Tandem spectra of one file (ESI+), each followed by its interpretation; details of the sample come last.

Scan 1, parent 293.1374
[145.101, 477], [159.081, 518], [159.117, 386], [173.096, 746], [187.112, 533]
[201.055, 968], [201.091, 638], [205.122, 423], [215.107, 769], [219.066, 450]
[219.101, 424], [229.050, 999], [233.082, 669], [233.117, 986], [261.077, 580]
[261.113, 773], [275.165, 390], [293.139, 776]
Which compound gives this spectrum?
Ion formula probably C16H21O5+. Confidence 0.82. Retention time: 271 s.
Peak formulas, by exact mass: 293.139: precursor | 261.113: C15H17O4+ (loss of CH4O) | 233.117: C14H17O3+ (loss of C2H4O2) | 233.082: C13H13O4+ (loss of C3H8O) | 219.066: C12H11O4+ (loss of C4H10O) | 215.107: C14H15O2+ (loss of C2H6O3) | 205.122: C13H17O2+ (loss of C3H4O3) | 201.091: C13H13O2+ (loss of C3H8O3) | 187.112: C13H15O+ | 173.096: C12H13O+ | 159.117: C12H15+ | 159.081: C11H11O+ | 145.101: C11H13+

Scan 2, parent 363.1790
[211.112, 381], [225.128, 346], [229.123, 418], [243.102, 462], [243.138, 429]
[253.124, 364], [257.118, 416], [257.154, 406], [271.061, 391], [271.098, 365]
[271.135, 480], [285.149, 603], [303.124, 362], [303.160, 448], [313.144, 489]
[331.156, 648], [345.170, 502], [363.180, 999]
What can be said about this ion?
Ion C20H27O6+, likely [M+H]+ of C20H26O6; structure open. Confidence 0.89. Retention time: 271 s.
Peak formulas, by exact mass: 363.180: precursor | 345.170: C20H25O5+ (loss of H2O) | 331.156: C19H23O5+ (loss of CH4O) | 313.144: C19H21O4+ (loss of CH6O2) | 303.160: C18H23O4+ (loss of C2H4O2) | 303.124: C17H19O5+ (loss of C3H8O) | 285.149: C18H21O3+ (loss of C2H6O3) | 271.135: C17H19O3+ (loss of C3H8O3) | 257.154: C17H21O2+ | 257.118: C16H17O3+ | 253.124: C17H17O2+ | 243.138: C16H19O2+ | 243.102: C15H15O3+ | 229.123: C15H17O2+ | 225.128: C16H17O+ | 211.112: C15H15O+

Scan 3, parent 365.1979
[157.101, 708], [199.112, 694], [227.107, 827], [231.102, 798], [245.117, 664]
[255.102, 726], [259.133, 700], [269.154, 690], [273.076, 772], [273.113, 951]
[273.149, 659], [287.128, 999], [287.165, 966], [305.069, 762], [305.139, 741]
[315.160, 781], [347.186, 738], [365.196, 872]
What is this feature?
Ion C20H29O6+, likely [M+H]+ of C20H28O6; structure open. Confidence 0.83. Retention time: 272 s.
Peak formulas, by exact mass: 365.196: precursor | 347.186: C20H27O5+ (loss of H2O) | 315.160: C19H23O4+ (loss of CH6O2) | 305.139: C17H21O5+ (loss of C3H8O) | 287.165: C18H23O3+ (loss of C2H6O3) | 287.128: C17H19O4+ (loss of C3H10O2) | 273.149: C17H21O3+ (loss of C3H8O3) | 269.154: C18H21O2+ (loss of C2H8O4) | 259.133: C16H19O3+ | 245.117: C15H17O3+ | 231.102: C14H15O3+ | 199.112: C14H15O+ | 157.101: C12H13+

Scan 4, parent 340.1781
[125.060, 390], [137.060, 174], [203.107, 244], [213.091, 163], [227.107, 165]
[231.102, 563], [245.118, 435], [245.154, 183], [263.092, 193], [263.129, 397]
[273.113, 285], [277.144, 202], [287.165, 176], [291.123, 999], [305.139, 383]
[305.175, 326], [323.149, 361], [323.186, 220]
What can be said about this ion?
No formula scored well. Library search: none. Retention time: 272 s.

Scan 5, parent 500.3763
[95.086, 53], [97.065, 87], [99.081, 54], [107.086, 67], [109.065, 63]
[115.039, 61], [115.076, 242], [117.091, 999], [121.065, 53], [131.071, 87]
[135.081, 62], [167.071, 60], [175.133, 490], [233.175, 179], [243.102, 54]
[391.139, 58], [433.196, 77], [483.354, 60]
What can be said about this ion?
Likely PPG (8), CC(O)COC(C)COC(C)COC(C)COC(C)COC(C)COC(C)COC(C)CO or a close isomer (C24H50O9, [M+NH4]+). Confidence 0.78. Retention time: 272 s.
Possible structures for C24H50O9 [M+NH4]+ (probability): PPG (8), CC(O)COC(C)COC(C)COC(C)COC(C)COC(C)COC(C)COC(C)CO 0.21 | not listed 0.79
Peak formulas, by exact mass: 483.354: C24H51O9+ (loss of NH3) | 233.175: C12H25O4+ | 175.133: C9H19O3+ | 167.071: C9H11O3+ | 135.081: C9H11O+ | 131.071: C6H11O3+ | 121.065: C8H9O+ | 117.091: C6H13O2+ | 115.076: C6H11O2+ | 115.039: C5H7O3+ | 109.065: C7H9O+ | 107.086: C8H11+ | 99.081: C6H11O+ | 97.065: C6H9O+ | 95.086: C7H11+

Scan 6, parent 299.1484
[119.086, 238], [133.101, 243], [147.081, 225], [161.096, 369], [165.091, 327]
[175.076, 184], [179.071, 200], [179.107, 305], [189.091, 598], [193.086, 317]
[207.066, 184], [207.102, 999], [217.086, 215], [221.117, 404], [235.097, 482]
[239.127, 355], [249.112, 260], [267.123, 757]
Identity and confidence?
Ion C15H23O6+, likely [M+H]+ of C15H22O6; structure open. Confidence 0.89. Retention time: 273 s.
Peak formulas, by exact mass: 267.123: C14H19O5+ (loss of CH4O) | 249.112: C14H17O4+ (loss of CH6O2) | 235.097: C13H15O4+ (loss of C2H8O2) | 221.117: C13H17O3+ (loss of C2H6O3) | 217.086: C13H13O3+ (loss of C2H10O3) | 207.102: C12H15O3+ (loss of C3H8O3) | 193.086: C11H13O3+ | 189.091: C12H13O2+ | 179.107: C11H15O2+ | 179.071: C10H11O3+ | 165.091: C10H13O2+ | 161.096: C11H13O+ | 147.081: C10H11O+ | 133.101: C10H13+ | 119.086: C9H11+

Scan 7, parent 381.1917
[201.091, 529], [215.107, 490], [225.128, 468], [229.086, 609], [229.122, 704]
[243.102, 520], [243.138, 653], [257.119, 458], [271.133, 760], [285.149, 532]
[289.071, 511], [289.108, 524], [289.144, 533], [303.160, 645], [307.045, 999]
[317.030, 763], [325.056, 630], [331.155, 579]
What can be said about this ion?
Ion C20H29O7+, likely [M+H]+ of C20H28O7; structure open. Confidence 0.75. Retention time: 275 s.
Peak formulas, by exact mass: 331.155: C19H23O5+ (loss of CH6O2) | 303.160: C18H23O4+ (loss of C2H6O3) | 289.144: C17H21O4+ (loss of C3H8O3) | 285.149: C18H21O3+ (loss of C2H8O4) | 271.133: C17H19O3+ | 243.138: C16H19O2+ | 229.122: C15H17O2+ | 215.107: C14H15O2+ | 201.091: C13H13O2+

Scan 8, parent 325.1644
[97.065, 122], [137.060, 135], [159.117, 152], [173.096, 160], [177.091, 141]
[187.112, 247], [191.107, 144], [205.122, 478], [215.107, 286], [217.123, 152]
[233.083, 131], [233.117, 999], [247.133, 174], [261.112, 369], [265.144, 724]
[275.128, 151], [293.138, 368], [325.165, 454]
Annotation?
Ion C17H25O6+, likely [M+H]+ of C17H24O6; structure open. Confidence 0.87. Retention time: 277 s.
Peak formulas, by exact mass: 325.165: precursor | 293.138: C16H21O5+ (loss of CH4O) | 275.128: C16H19O4+ (loss of CH6O2) | 265.144: C15H21O4+ (loss of C2H4O2) | 261.112: C15H17O4+ (loss of C2H8O2) | 247.133: C15H19O3+ (loss of C2H6O3) | 233.117: C14H17O3+ (loss of C3H8O3) | 217.123: C14H17O2+ | 215.107: C14H15O2+ | 205.122: C13H17O2+ | 191.107: C12H15O2+ | 187.112: C13H15O+ | 177.091: C11H13O2+ | 173.096: C12H13O+ | 159.117: C12H15+ | 137.060: C8H9O2+ | 97.065: C6H9O+

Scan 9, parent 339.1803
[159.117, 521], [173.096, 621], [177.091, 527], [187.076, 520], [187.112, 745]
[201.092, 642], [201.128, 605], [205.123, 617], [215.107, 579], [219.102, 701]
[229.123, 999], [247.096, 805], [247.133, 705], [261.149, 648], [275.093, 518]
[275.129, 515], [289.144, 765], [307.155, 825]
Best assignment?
Ion C18H27O6+, likely [M+H]+ of C18H26O6; structure open. Confidence 0.84. Retention time: 284 s.
Peak formulas, by exact mass: 307.155: C17H23O5+ (loss of CH4O) | 289.144: C17H21O4+ (loss of CH6O2) | 275.129: C16H19O4+ (loss of C2H8O2) | 261.149: C16H21O3+ (loss of C2H6O3) | 247.133: C15H19O3+ (loss of C3H8O3) | 229.123: C15H17O2+ | 219.102: C13H15O3+ | 205.123: C13H17O2+ | 201.128: C14H17O+ | 187.112: C13H15O+ | 177.091: C11H13O2+ | 173.096: C12H13O+ | 159.117: C12H15+

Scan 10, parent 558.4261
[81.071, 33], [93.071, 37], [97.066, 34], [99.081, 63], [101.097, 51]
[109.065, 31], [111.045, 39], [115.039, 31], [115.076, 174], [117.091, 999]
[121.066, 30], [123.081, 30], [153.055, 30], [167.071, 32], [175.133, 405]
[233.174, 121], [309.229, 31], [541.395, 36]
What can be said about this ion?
By mass alone: 101.097 C6H13O+, 99.081 C6H11O+. Tentative formulas, best first: C33H56N3O4+ (score 0.33, explains 93%). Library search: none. Retention time: 285 s.

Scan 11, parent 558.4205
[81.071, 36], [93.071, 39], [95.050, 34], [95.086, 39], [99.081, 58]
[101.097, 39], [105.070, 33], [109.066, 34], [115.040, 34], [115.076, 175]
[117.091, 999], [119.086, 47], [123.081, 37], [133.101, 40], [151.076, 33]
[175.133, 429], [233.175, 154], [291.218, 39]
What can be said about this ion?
Tentatively PPG (9), CC(O)COC(C)COC(C)COC(C)COC(C)COC(C)COC(C)COC(C)COC(C)CO (C27H56O10, [M+NH4]+). Confidence 0.53. Retention time: 285 s.
Possible structures for C27H56O10 [M+NH4]+ (probability): PPG (9), CC(O)COC(C)COC(C)COC(C)COC(C)COC(C)COC(C)COC(C)COC(C)CO 0.53 | not listed 0.47
Peak formulas, by exact mass: 233.175: C12H25O4+ | 175.133: C9H19O3+ | 119.086: C9H11+ | 117.091: C6H13O2+ | 115.076: C6H11O2+ | 99.081: C6H11O+

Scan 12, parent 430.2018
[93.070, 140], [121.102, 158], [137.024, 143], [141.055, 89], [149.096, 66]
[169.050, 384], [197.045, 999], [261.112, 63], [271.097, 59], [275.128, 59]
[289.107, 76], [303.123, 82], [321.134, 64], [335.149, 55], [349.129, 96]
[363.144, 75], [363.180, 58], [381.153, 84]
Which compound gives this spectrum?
Reads as calcium adduct ion (CaC15H38N2O7S+). Confidence 0.54. Retention time: 285 s.

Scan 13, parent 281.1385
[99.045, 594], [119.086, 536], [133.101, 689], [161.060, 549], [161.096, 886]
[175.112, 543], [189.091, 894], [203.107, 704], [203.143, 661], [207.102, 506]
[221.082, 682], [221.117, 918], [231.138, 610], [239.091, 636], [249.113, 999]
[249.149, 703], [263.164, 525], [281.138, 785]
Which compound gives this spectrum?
Ion C15H21O5+, likely [M+H]+ of C15H20O5; structure open. Confidence 0.71. Retention time: 286 s.
Possible structures for C15H20O5 [M+H]+ (probability): COC(=O)C1=CC(=O)C(OC)(OC)C2CC(C)=CCC12 0.05 | COC(=O)C1=CC(=O)C(OC)(OC)C2CC=C(C)CC12 0.04 | C=C(C)C1CC2C=C(C(=O)OC)C1C(=O)C2(OC)OC 0.03 | not listed 0.88
Peak formulas, by exact mass: 281.138: precursor | 249.113: C14H17O4+ (loss of CH4O) | 239.091: C12H15O5+ (loss of C3H6) | 221.082: C12H13O4+ (loss of C3H8O) | 207.102: C12H15O3+ (loss of C3H6O2) | 203.143: C14H19O+ (loss of CH2O4) | 203.107: C13H15O2+ (loss of C2H6O3) | 189.091: C12H13O2+ (loss of C3H8O3) | 175.112: C12H15O+ | 161.096: C11H13O+ | 161.060: C10H9O2+ | 133.101: C10H13+ | 119.086: C9H11+ | 99.045: C5H7O2+

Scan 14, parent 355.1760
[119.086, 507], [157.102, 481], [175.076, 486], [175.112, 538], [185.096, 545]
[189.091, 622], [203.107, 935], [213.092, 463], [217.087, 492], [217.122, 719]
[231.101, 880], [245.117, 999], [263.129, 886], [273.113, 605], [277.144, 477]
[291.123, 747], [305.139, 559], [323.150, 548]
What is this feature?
Ion formula probably C18H27O7+. This ion alone may not settle the call. Confidence 0.80. Retention time: 287 s.
Peak formulas, by exact mass: 323.150: C17H23O6+ (loss of CH4O) | 305.139: C17H21O5+ (loss of CH6O2) | 291.123: C16H19O5+ (loss of C2H8O2) | 277.144: C16H21O4+ (loss of C2H6O3) | 273.113: C16H17O4+ (loss of C2H10O3) | 263.129: C15H19O4+ (loss of C3H8O3) | 245.117: C15H17O3+ | 217.122: C14H17O2+ | 203.107: C13H15O2+ | 189.091: C12H13O2+ | 185.096: C13H13O+ | 175.112: C12H15O+ | 175.076: C11H11O2+ | 157.102: C12H13+ | 119.086: C9H11+

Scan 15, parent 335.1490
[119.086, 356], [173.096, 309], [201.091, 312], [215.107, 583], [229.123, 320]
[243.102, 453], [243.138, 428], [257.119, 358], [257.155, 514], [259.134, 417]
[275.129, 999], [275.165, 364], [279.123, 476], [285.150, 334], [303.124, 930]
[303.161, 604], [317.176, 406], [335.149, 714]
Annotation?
Reads as metal adduct ion. Confidence 0.67. Retention time: 288 s.

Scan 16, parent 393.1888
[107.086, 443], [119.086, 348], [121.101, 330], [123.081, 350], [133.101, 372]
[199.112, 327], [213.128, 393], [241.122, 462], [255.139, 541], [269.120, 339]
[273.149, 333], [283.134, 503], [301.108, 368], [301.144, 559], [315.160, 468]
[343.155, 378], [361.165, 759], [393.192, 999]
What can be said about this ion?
Ion C21H29O7+, likely [M+H]+ of C21H28O7; structure open. Confidence 0.85. Retention time: 289 s.
Peak formulas, by exact mass: 393.192: precursor | 361.165: C20H25O6+ (loss of CH4O) | 343.155: C20H23O5+ (loss of CH6O2) | 315.160: C19H23O4+ (loss of C2H6O3) | 301.144: C18H21O4+ (loss of C3H8O3) | 283.134: C18H19O3+ | 273.149: C17H21O3+ | 255.139: C17H19O2+ | 241.122: C16H17O2+ | 213.128: C15H17O+ | 199.112: C14H15O+ | 133.101: C10H13+ | 123.081: C8H11O+ | 121.101: C9H13+ | 119.086: C9H11+ | 107.086: C8H11+

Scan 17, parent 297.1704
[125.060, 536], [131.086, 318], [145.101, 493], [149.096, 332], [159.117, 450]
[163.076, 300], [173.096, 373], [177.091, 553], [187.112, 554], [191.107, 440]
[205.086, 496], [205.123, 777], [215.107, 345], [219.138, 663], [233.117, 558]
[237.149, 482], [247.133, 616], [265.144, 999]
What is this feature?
Ion C16H25O5+, likely [M+H]+ of C16H24O5; structure open. Confidence 0.74. Retention time: 290 s.
Peak formulas, by exact mass: 265.144: C15H21O4+ (loss of CH4O) | 247.133: C15H19O3+ (loss of CH6O2) | 237.149: C14H21O3+ (loss of C2H4O2) | 233.117: C14H17O3+ (loss of C2H8O2) | 219.138: C14H19O2+ (loss of C2H6O3) | 215.107: C14H15O2+ (loss of C2H10O3) | 205.123: C13H17O2+ (loss of C3H8O3) | 191.107: C12H15O2+ | 187.112: C13H15O+ | 177.091: C11H13O2+ | 163.076: C10H11O2+ | 159.117: C12H15+ | 149.096: C10H13O+ | 145.101: C11H13+ | 131.086: C10H11+ | 125.060: C7H9O2+

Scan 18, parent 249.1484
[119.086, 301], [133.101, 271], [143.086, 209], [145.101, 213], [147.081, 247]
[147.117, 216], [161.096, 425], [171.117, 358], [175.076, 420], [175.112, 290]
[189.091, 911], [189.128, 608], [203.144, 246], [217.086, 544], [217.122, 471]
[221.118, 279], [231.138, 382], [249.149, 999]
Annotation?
Ion C15H21O3+, likely [M+H]+ of C15H20O3; structure open. Confidence 0.84. Retention time: 291 s.
Peak formulas, by exact mass: 249.149: precursor | 231.138: C15H19O2+ (loss of H2O) | 221.118: C13H17O3+ (loss of C2H4) | 217.122: C14H17O2+ (loss of CH4O) | 203.144: C14H19O+ (loss of CH2O2) | 189.128: C13H17O+ (loss of C2H4O2) | 189.091: C12H13O2+ (loss of C3H8O) | 175.112: C12H15O+ (loss of C3H6O2) | 175.076: C11H11O2+ (loss of C4H10O) | 171.117: C13H15+ (loss of C2H6O3) | 161.096: C11H13O+ (loss of C4H8O2) | 147.117: C11H15+ | 147.081: C10H11O+ | 145.101: C11H13+ | 143.086: C11H11+ | 133.101: C10H13+ | 119.086: C9H11+

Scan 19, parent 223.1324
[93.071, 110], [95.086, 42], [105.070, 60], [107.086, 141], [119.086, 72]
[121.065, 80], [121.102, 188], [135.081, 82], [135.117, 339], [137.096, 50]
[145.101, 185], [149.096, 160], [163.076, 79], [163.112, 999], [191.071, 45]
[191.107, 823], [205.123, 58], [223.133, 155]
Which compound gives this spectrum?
Ion formula C13H19O3+; adduct and structure open. A better scan would help confirm this. Confidence 0.91. Retention time: 292 s.
Peak formulas, by exact mass: 223.133: precursor | 205.123: C13H17O2+ (loss of H2O) | 191.107: C12H15O2+ (loss of CH4O) | 163.112: C11H15O+ (loss of C2H4O2) | 163.076: C10H11O2+ (loss of C3H8O) | 149.096: C10H13O+ (loss of C3H6O2) | 145.101: C11H13+ (loss of C2H6O3) | 137.096: C9H13O+ (loss of C4H6O2) | 135.117: C10H15+ (loss of C3H4O3) | 135.081: C9H11O+ (loss of C4H8O2) | 121.102: C9H13+ | 121.065: C8H9O+ | 119.086: C9H11+ | 107.086: C8H11+ | 105.070: C8H9+ | 95.086: C7H11+ | 93.071: C7H9+

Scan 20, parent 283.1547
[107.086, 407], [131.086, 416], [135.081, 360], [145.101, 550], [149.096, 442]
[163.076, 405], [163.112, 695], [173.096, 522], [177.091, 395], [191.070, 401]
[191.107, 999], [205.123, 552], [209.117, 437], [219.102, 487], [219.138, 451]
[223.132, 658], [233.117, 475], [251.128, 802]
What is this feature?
Ion C15H23O5+, likely [M+H]+ of C15H22O5; structure open. Confidence 0.89. Retention time: 292 s.
Peak formulas, by exact mass: 251.128: C14H19O4+ (loss of CH4O) | 233.117: C14H17O3+ (loss of CH6O2) | 219.138: C14H19O2+ (loss of CH2O2 + H2O) | 219.102: C13H15O3+ (loss of C2H8O2) | 205.123: C13H17O2+ (loss of C2H6O3) | 191.107: C12H15O2+ (loss of C3H8O3) | 177.091: C11H13O2+ | 173.096: C12H13O+ | 163.112: C11H15O+ | 163.076: C10H11O2+ | 149.096: C10H13O+ | 145.101: C11H13+ | 135.081: C9H11O+ | 131.086: C10H11+ | 107.086: C8H11+

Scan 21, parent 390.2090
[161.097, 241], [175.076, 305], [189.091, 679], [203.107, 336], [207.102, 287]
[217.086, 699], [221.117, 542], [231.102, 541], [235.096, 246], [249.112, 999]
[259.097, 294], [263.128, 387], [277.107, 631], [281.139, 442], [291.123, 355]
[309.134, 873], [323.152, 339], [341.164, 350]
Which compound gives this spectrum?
No formula scored well. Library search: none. Retention time: 293 s.

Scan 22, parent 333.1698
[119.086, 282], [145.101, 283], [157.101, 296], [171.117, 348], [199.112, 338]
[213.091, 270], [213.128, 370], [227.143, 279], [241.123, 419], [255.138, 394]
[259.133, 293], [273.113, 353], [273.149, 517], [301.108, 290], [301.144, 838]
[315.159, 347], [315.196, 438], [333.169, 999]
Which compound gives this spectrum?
Neutral losses: H2O to 315.159, CH4O to 301.144, C2H4O2 to 273.149, C6H10O5 to 171.117. By mass alone: 171.117 C13H15+, 157.101 C12H13+, 145.101 C11H13+, 119.086 C9H11+. No formula scored well. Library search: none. Retention time: 294 s.

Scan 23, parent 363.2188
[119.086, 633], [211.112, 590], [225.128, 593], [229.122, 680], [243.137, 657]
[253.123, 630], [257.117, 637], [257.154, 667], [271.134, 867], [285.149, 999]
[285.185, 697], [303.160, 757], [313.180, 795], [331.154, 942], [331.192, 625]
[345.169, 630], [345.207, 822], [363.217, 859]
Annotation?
Reads as calcium adduct ion (CaC18H33N3O2+). Confidence 0.52. Retention time: 296 s.

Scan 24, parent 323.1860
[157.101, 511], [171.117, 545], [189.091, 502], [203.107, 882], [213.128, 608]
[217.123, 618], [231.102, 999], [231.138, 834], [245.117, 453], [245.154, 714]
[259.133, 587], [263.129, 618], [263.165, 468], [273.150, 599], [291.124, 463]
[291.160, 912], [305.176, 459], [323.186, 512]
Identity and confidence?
Ion formula probably C18H27O5+. Confidence 0.82. Retention time: 297 s.
Peak formulas, by exact mass: 323.186: precursor | 305.176: C18H25O4+ (loss of H2O) | 291.160: C17H23O4+ (loss of CH4O) | 273.150: C17H21O3+ (loss of CH6O2) | 263.165: C16H23O3+ (loss of C2H4O2) | 263.129: C15H19O4+ (loss of C3H8O) | 259.133: C16H19O3+ (loss of C2H8O2) | 245.154: C16H21O2+ (loss of C2H6O3) | 245.117: C15H17O3+ (loss of C3H10O2) | 231.138: C15H19O2+ (loss of C3H8O3) | 217.123: C14H17O2+ | 213.128: C15H17O+ | 203.107: C13H15O2+ | 189.091: C12H13O2+ | 171.117: C13H15+ | 157.101: C12H13+

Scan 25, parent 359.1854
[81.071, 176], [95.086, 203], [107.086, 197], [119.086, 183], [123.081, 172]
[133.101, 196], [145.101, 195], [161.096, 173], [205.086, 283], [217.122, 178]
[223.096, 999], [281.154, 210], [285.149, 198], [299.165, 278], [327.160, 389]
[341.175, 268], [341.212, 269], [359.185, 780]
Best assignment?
Ion formula C21H27O5+; adduct and structure open. Confidence 0.99. Retention time: 297 s.
Possible structures (probability): COC1C23OC2CC2C4=C(CCC2(C)C3=CC2OC21C(C)C)C(=O)OC4 as [M+H]+ 0.07 | picrasin B, COC1=C(C)C2CC(=O)OC3CC4C(C)CC(O)C(=O)C4(C)C(C1=O)C32C as [M+H-H2O]+ 0.05 | not listed 0.88
Peak formulas, by exact mass: 359.185: precursor | 341.175: C21H25O4+ (loss of H2O) | 327.160: C20H23O4+ (loss of CH4O) | 299.165: C19H23O3+ (loss of C2H4O2) | 285.149: C18H21O3+ (loss of C3H6O2) | 281.154: C19H21O2+ (loss of C2H6O3) | 217.122: C14H17O2+ | 205.086: C12H13O3+ | 161.096: C11H13O+ | 145.101: C11H13+ | 133.101: C10H13+ | 123.081: C8H11O+ | 119.086: C9H11+ | 107.086: C8H11+ | 95.086: C7H11+ | 81.071: C6H9+

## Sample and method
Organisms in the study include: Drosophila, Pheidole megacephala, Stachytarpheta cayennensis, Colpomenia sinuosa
Instrument: Q Exactive
Method: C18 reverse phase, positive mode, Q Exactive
Latitude and longitude as deposited: 21.64 N, 158.06 W
Extract: methanol (100%)
Material: seawater dissolved organic matter
Study: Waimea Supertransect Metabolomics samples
